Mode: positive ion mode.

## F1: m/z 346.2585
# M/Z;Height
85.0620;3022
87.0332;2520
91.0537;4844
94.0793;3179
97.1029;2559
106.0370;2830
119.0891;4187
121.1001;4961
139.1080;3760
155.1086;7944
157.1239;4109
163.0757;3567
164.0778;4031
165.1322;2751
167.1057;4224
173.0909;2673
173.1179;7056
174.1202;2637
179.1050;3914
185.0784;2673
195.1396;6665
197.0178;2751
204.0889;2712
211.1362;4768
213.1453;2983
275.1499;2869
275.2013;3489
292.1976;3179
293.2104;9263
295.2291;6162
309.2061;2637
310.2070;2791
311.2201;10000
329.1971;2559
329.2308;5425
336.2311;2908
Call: Precursor loses NH3 to 329.2308, H2O + NH3 to 311.2201. By mass alone: 173.1179 C9H17O3+, 91.0537 C7H7+. Retention time: 273 s.

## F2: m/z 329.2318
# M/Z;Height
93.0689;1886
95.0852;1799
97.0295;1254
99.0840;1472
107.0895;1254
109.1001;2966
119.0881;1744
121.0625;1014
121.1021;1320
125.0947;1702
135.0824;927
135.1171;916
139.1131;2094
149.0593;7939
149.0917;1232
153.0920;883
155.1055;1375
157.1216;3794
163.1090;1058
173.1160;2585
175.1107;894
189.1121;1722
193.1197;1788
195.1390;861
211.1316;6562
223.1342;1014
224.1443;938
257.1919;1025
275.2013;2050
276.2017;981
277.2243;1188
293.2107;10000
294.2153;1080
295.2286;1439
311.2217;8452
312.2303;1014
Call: Ion C18H33O5+, likely [M+H]+ of C18H32O5; structure open. Retention time: 268 s.
Peaks: 311.2217 C18H31O4+ | 293.2107 C18H29O3+ | 275.2013 C18H27O2+ | 211.1316 C12H19O3+ | 195.1390 C12H19O2+ | 189.1121 C9H17O4+ | 175.1107 C12H15O+ | 157.1216 C9H17O2+ | 153.0920 C9H13O2+ | 149.0593 C9H9O2+ | 135.1171 C10H15+ | 121.1021 C9H13+ | 95.0852 C7H11+ | 93.0689 C7H9+

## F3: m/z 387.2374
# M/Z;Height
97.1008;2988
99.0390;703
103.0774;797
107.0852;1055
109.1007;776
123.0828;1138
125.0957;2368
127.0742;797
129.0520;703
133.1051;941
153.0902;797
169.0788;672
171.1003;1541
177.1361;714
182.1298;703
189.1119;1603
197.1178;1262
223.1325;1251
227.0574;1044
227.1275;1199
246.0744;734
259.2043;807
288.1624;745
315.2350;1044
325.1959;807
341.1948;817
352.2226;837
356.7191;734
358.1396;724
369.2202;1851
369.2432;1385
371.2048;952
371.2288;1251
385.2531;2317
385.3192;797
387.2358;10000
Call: Ion formula probably C20H35O7+. A better scan would help confirm this. Retention time: 253 s.

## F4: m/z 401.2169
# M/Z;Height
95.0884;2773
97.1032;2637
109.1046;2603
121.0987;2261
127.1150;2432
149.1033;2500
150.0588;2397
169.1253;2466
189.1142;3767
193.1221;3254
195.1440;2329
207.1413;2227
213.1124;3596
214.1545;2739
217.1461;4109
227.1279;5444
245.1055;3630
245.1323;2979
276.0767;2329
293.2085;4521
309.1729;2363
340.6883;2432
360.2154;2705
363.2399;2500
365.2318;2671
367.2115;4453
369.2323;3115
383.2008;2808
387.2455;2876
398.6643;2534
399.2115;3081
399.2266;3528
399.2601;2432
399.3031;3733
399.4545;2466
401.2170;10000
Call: Ion formula probably C20H33O8+. A better scan would help confirm this. Some main peaks are unassigned, so the spectrum may be mixed. Retention time: 253 s.

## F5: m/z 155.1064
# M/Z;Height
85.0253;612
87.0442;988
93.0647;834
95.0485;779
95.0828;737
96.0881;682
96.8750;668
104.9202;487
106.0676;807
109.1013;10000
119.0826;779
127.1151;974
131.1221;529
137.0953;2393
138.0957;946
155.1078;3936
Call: Ion C9H15O2+, likely [M+H]+ of C9H14O2; structure open. A better scan would help confirm this. Retention time: 260 s.
Structure candidates for C9H14O2 [M+H]+, most likely first: 2-nonen-4-olide, CCCCCC1C=CC(=O)O1: 0.39 | 2-butan-2-yl-2,3-dihydropyran-6-one, CCC(C)C1CC=CC(=O)O1: 0.05 | 2-butyl-3-methyl-2H-furan-5-one, CCCCC1OC(=O)C=C1C: 0.03 | none of these: 0.53
Peaks: 155.1078 C9H15O2+ precursor | 137.0953 C9H13O+ | 109.1013 C8H13+ | 95.0485 C6H7O+ | 87.0442 C4H7O2+

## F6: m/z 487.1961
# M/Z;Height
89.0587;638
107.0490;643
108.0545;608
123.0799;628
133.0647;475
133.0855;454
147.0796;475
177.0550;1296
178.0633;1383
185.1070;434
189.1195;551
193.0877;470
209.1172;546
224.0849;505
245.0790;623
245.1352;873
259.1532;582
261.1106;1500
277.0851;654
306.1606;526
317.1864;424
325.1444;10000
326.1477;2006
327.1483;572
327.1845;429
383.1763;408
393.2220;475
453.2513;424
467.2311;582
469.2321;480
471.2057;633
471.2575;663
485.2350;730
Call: Ion formula probably C26H31O9+. Retention time: 248 s.
Peaks: 325.1444 C20H21O4+ | 277.0851 C18H13O3+ | 261.1106 C15H17O4+ | 259.1532 C13H23O5+ | 209.1172 C12H17O3+ | 178.0633 C10H10O3+• | 177.0550 C10H9O3+ | 147.0796 C10H11O+ | 133.0855 C6H13O3+ | 133.0647 C9H9O+ | 123.0799 C8H11O+ | 107.0490 C7H7O+ | 89.0587 C4H9O2+

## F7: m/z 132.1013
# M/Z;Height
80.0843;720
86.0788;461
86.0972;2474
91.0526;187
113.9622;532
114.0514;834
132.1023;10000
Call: Composition C6H14NO2+; not identified further. A better scan would help confirm this. Retention time: 267 s.

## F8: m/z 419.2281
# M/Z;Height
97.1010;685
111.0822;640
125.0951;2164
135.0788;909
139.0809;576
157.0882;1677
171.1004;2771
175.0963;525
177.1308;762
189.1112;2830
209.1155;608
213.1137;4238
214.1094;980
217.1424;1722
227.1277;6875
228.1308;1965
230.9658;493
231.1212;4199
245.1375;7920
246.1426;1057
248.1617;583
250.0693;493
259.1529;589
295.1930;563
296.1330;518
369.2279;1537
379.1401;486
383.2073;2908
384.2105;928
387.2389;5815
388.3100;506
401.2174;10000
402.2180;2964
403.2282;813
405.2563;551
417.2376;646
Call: Ion formula probably C20H35O9+. Retention time: 253 s.
Peaks: 401.2174 C20H33O8+ | 383.2073 C20H31O7+ | 259.1529 C13H23O5+ | 245.1375 C12H21O5+ | 231.1212 C11H19O5+ | 227.1277 C12H19O4+ | 217.1424 C11H21O4+ | 189.1112 C9H17O4+ | 175.0963 C8H15O4+ | 125.0951 C8H13O+ | 97.1010 C7H13+

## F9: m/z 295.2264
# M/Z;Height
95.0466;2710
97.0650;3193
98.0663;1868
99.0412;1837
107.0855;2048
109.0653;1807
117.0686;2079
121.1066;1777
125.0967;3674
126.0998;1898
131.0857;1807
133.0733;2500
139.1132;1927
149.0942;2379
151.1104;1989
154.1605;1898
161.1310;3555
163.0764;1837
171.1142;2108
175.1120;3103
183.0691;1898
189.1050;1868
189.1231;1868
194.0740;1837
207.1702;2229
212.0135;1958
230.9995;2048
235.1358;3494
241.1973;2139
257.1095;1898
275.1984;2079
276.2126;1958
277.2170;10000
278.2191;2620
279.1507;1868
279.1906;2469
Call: Ion formula probably C18H31O3+. Retention time: 259 s.

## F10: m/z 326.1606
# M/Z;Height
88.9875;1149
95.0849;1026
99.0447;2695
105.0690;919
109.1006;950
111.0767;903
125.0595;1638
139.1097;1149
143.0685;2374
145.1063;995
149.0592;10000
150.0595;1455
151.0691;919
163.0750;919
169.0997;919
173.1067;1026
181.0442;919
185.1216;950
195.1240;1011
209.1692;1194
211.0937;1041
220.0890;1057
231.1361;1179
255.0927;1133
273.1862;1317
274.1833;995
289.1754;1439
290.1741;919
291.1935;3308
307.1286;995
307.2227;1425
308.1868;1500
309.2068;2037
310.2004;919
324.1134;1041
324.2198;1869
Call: Ion formula probably C16H24NO6+. Some main peaks are unassigned, so the spectrum may be mixed. Retention time: 259 s.

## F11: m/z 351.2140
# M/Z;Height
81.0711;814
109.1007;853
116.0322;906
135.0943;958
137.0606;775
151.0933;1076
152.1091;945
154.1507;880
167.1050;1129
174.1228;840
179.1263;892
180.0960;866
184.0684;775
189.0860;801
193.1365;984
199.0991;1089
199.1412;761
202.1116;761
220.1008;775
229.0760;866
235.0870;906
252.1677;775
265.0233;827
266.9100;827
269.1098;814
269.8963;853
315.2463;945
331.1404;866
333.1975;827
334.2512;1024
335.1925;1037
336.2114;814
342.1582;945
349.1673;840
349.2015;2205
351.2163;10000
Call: Composition C18H32NaO5+; not identified further. This ion alone may not settle the call. Retention time: 272 s.

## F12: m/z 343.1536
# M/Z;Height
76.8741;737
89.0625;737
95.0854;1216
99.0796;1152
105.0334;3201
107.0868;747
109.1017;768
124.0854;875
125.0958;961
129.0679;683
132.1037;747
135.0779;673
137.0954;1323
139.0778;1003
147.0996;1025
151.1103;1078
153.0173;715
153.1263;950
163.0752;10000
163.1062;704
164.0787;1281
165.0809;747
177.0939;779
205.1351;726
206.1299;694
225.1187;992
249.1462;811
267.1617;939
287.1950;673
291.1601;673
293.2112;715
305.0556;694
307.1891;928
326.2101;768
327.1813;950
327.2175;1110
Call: Tentatively Di(propylene glycol) dibenzoate, CC(COCC(C)OC(=O)c1ccccc1)OC(=O)c1ccccc1 or a related isomer (C20H22O5, [M+H]+). Retention time: 260 s.
Structure candidates for C20H22O5 [M+H]+, most likely first: Di(propylene glycol) dibenzoate, CC(COCC(C)OC(=O)c1ccccc1)OC(=O)c1ccccc1: 0.43 | 2-(2-benzoyloxypropoxy)propyl benzoate, CC(COC(=O)c1ccccc1)OCC(C)OC(=O)c1ccccc1: 0.07 | 3-(3-benzoyloxypropoxy)propyl benzoate, O=C(OCCCOCCCOC(=O)c1ccccc1)c1ccccc1: 0.06 | none of these: 0.44
Peaks: 163.0752 C10H11O2+ | 153.0173 C7H5O4+ | 137.0954 C9H13O+ | 125.0958 C8H13O+ | 109.1017 C8H13+ | 105.0334 C7H5O+ | 99.0796 C6H11O+ | 95.0854 C7H11+

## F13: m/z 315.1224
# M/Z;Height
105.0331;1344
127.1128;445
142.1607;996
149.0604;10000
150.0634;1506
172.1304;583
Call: Ion formula probably C18H19O5+. Retention time: 261 s.
Structure candidates for C18H18O5 [M+H]+, most likely first: Diethylene glycol dibenzoate, O=C(OCCOCCOC(=O)c1ccccc1)c1ccccc1: 0.43 | none of these: 0.57
Peaks: 149.0604 C9H9O2+ | 105.0331 C7H5O+

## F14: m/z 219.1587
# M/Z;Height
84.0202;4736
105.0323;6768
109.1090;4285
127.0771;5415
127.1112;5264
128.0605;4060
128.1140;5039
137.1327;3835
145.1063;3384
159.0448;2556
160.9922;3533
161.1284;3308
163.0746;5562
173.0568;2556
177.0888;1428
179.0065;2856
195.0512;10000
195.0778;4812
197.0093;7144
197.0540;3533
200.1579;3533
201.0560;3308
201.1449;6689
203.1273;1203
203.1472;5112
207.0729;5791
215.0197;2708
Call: Composition C11H23O4+; not identified further. A better scan would help confirm this. Some main peaks are unassigned, so the spectrum may be mixed. Retention time: 259 s.

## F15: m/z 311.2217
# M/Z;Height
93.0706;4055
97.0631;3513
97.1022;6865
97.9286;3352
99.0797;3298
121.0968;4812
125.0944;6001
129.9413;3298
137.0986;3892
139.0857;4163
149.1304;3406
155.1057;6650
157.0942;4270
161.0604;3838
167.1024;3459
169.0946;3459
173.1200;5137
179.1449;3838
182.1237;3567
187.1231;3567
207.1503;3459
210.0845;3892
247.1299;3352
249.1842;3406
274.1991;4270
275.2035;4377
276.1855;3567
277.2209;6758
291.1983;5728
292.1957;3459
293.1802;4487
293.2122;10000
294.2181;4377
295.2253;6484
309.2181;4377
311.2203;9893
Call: Ion formula probably C18H31O4+. Some main peaks are unassigned, so the spectrum may be mixed. Retention time: 271 s.

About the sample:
Sample origin: Homo sapiens
Mass spectrometer: maXis
Preparation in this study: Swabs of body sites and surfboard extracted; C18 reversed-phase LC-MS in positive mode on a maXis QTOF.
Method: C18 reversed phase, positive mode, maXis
Material: skin swab: Nose
Title: Surferbiome Ireland
